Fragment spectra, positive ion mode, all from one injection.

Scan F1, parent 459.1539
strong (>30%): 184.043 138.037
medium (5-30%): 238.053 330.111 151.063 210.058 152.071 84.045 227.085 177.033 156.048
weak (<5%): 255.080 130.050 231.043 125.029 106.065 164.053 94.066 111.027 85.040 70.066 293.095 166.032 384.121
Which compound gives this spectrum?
Small ions: 152.071 C8H10NO2+, 84.045 C4H6NO+. Formula candidates: C18H27N4O8S+, score 0.29. Collision energy 27.5.

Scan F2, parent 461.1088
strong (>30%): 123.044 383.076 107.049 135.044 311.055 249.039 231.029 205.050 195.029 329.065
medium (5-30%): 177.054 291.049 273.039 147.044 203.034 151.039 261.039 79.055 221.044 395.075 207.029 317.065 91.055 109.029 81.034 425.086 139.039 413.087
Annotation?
Small ions: 123.044 C7H7O2+, 107.049 C7H7O+, 91.055 C7H7+. Commonly read as 91.055 (benzyl or tropylium), though other structures fit. Formula candidates: C22H21O11+, score 0.60; C23H17N4O7+, score 0.38. Collision energy 27.5.

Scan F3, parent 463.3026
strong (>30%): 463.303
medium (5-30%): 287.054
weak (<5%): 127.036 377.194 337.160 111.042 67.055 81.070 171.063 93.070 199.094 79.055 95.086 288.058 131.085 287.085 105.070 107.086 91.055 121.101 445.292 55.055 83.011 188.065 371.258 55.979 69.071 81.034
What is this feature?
Tentative composition C25H44NaO6+. Collision energy 27.5.

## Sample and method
Organism listed for the study: Cyperus rotundus
Acquired on: Q Exactive
Project: Reference metabolome of Cyperus rotundus, several tissues, redundant spectra removed
